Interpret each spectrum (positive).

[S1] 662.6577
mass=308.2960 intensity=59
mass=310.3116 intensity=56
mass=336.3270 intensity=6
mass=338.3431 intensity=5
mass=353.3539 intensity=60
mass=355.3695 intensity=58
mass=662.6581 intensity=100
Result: Ranked ion formulas (unconfirmed): C42H84N3O2+ (98% of fragment height). Assuming C42H84N3O2+: fragments: 355.3695 C22H47N2O+, 353.3539 C22H45N2O+, 338.3431 C22H44NO+, 336.3270 C22H42NO+, 310.3116 C20H40NO+, 308.2960 C20H38NO+. It comes off at 1396 s.

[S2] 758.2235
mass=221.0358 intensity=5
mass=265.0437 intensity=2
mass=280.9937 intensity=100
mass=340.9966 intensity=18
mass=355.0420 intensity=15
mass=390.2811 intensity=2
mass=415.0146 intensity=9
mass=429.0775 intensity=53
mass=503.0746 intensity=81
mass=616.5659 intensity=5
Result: Reads as siloxane background ion. This scan alone may not settle the call. Confidence 0.93. It comes off at 1398 s.

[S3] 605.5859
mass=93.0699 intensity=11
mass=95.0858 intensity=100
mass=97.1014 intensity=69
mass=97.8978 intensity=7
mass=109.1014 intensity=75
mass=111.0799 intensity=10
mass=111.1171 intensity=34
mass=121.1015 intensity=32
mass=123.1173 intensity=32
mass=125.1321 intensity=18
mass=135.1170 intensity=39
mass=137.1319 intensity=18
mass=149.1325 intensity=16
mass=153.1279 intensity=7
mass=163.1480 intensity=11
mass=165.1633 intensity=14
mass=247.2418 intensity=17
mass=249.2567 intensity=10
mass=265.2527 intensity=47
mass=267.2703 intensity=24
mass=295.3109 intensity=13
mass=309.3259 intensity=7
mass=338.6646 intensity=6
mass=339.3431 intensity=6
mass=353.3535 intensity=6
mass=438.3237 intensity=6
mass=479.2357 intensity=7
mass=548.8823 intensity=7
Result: Small ions: 153.1279 C10H17O+, 149.1325 C11H17+, 135.1170 C10H15+, 123.1173 C9H15+, 121.1015 C9H13+, 111.1171 C8H15+, 109.1014 C8H13+, 97.1014 C7H13+, 95.0858 C7H11+, 93.0699 C7H9+. Ranked ion formulas (unconfirmed): C40H77O3+ (63% of fragment height). It comes off at 1399 s.

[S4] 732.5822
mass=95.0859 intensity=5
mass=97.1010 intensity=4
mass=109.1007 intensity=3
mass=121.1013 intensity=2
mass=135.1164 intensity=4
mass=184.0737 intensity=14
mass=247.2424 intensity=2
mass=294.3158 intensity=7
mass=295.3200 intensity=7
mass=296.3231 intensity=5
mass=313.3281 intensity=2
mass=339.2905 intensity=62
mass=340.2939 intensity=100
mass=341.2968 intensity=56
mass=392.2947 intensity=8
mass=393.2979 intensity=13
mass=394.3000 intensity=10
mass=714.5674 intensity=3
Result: Tentative composition C41H81NO7P+. The selected precursor is its M+2 isotope peak. Confidence 0.64. It comes off at 1401 s.

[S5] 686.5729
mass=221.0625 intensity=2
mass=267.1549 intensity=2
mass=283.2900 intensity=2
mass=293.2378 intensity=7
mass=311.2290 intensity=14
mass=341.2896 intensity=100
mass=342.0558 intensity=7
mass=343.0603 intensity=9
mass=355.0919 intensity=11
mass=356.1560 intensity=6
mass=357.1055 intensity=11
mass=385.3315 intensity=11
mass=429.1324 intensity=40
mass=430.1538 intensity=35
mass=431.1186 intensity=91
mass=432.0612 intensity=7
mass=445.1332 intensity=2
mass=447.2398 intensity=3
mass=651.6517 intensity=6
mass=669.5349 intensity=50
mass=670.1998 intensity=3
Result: Tentative composition C43H76NO5+. Much of the strong signal is not assigned to this ion. It comes off at 1402 s.

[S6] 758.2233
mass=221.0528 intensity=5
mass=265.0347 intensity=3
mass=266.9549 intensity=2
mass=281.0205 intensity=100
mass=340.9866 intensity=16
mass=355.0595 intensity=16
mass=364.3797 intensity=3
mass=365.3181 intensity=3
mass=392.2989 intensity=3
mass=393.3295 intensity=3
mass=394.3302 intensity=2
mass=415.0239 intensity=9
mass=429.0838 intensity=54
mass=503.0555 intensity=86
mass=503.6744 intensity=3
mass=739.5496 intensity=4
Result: Reads as siloxane background ion. This scan alone may not settle the call. Confidence 0.93. It comes off at 1408 s.

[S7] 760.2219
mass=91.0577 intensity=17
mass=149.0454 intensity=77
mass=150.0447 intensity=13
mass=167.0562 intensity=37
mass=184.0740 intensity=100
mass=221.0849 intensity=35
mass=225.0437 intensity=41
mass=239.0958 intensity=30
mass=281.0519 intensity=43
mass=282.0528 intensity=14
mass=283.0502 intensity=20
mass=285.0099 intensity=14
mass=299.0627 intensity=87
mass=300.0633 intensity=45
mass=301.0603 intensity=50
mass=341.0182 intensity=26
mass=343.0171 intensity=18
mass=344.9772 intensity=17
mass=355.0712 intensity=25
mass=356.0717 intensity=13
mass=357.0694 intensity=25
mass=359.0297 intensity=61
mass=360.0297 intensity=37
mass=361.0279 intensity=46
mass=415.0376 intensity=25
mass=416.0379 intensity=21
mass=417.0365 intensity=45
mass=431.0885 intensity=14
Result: Small ions: 149.0454 C5H9O5+. It comes off at 1409 s.

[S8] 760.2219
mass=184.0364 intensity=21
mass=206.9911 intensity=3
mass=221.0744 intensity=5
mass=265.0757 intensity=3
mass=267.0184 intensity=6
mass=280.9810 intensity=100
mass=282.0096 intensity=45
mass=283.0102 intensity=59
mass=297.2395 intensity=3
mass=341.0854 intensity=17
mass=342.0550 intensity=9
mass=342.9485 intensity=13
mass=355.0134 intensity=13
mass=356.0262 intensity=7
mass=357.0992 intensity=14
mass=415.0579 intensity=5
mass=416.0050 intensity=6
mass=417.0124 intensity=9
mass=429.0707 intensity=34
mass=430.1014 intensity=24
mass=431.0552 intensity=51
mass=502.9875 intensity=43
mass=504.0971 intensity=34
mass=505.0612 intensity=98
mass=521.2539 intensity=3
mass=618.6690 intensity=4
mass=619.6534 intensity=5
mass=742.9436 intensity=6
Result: Reads as siloxane background ion. This scan alone may not settle the call. Confidence 0.93. It comes off at 1409 s.

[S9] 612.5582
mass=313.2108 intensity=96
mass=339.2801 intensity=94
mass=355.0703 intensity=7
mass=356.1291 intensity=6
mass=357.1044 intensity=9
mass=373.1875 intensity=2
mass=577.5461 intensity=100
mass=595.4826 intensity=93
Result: Tentative composition C37H74NO5+. It comes off at 1413 s.

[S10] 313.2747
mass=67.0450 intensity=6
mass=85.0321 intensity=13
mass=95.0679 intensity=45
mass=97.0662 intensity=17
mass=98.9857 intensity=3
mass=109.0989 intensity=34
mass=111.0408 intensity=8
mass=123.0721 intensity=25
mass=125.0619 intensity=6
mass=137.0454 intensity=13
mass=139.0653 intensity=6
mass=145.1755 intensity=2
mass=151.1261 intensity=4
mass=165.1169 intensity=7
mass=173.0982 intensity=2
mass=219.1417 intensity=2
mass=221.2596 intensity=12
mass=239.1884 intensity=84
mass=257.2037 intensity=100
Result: Composition C19H37O3+; not identified further. This scan alone may not settle the call. Much of the strong signal is not assigned to this ion. It comes off at 1414 s.

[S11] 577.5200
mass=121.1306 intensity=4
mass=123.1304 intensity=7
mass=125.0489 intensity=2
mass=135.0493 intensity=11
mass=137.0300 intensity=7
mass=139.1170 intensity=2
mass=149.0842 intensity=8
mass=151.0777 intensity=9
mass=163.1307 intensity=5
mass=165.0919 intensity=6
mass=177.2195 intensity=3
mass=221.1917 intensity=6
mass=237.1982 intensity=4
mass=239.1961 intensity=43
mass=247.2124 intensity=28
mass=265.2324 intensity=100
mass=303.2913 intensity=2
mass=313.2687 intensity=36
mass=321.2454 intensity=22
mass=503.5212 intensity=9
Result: Tentative composition C37H69O4+. Much of the strong signal is not assigned to this ion. It comes off at 1415 s.

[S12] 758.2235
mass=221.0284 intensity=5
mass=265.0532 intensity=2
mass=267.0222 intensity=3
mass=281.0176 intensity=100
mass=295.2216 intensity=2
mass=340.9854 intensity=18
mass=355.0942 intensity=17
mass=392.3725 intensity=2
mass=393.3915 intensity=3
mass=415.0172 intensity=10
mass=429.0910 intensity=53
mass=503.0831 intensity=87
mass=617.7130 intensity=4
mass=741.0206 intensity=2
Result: Reads as siloxane background ion. This scan alone may not settle the call. Confidence 0.93. It comes off at 1423 s.

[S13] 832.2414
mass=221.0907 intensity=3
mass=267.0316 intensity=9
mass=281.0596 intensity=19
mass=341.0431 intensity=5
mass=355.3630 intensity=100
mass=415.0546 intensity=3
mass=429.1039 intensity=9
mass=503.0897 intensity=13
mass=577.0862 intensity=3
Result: Reads as siloxane background ion. This scan alone may not settle the call. Confidence 0.93. It comes off at 1424 s.

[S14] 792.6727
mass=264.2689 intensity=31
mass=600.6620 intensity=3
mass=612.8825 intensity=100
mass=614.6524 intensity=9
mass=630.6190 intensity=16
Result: Tentative composition C48H90NO7+. Much of the strong signal is not assigned to this ion. It comes off at 1429 s.

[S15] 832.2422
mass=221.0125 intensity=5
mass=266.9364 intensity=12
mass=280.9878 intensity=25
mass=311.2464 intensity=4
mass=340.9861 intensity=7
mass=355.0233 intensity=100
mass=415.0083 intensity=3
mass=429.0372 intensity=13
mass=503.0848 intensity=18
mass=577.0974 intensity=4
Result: Reads as siloxane background ion. This scan alone may not settle the call. Confidence 0.93. It comes off at 1433 s.

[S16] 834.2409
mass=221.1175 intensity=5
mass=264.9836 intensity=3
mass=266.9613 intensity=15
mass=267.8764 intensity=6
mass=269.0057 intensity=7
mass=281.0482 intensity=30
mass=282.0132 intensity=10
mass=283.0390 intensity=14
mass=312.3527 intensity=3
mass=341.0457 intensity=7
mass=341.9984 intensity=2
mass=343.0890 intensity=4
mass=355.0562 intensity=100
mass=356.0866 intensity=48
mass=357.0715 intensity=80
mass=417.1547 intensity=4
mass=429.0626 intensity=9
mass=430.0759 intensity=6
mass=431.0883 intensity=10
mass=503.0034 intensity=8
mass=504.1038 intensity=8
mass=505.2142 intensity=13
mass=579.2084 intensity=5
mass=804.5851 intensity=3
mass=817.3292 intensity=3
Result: Reads as siloxane background ion. This scan alone may not settle the call. Confidence 0.93. It comes off at 1434 s.

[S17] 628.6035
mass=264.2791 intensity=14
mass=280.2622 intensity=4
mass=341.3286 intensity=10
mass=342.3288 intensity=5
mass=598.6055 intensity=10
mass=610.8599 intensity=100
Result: Composition C42H78NO2+; not identified further. This scan alone may not settle the call. Much of the strong signal is not assigned to this ion. It comes off at 1436 s.

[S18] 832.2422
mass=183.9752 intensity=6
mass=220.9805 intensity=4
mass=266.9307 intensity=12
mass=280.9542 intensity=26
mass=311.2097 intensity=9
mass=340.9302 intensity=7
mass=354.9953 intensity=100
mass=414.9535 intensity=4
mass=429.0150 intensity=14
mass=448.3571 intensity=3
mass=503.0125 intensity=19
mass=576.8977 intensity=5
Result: Reads as siloxane background ion. This scan alone may not settle the call. Confidence 0.93. It comes off at 1442 s.

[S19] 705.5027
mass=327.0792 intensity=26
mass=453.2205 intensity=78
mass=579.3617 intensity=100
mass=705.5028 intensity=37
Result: Tentative composition C45H70O4P+. This scan alone may not settle the call. Confidence 0.71. It comes off at 1445 s.
Chance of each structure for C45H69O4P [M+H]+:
- tris(4-nonylphenyl) phosphate, CCCCCCCCCc1ccc(OP(=O)(Oc2ccc(CCCCCCCCC)cc2)Oc2ccc(CCCCCCCCC)cc2)cc1 0.05
- tris(2-nonylphenyl) phosphate, CCCCCCCCCc1ccccc1OP(=O)(Oc1ccccc1CCCCCCCCC)Oc1ccccc1CCCCCCCCC 0.05
- not listed 0.90
Annotated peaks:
- 705.5028 = C45H70O4P+ (precursor)
- 579.3617 = C36H52O4P+ (loss of C9H18)
- 453.2205 = C27H34O4P+
- 327.0792 = C18H16O4P+

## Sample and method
Organism or sample type: Homo sapiens
Mass spectrometer: LTQ Orbitrap Velos
Preparation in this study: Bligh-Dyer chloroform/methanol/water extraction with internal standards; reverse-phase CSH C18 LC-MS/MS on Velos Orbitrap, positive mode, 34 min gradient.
Sample metadata: treatment: SARS-CoV-2 infection (USA-WA1/2020); material: cells; strain: HEK293T-ACE2
Dataset: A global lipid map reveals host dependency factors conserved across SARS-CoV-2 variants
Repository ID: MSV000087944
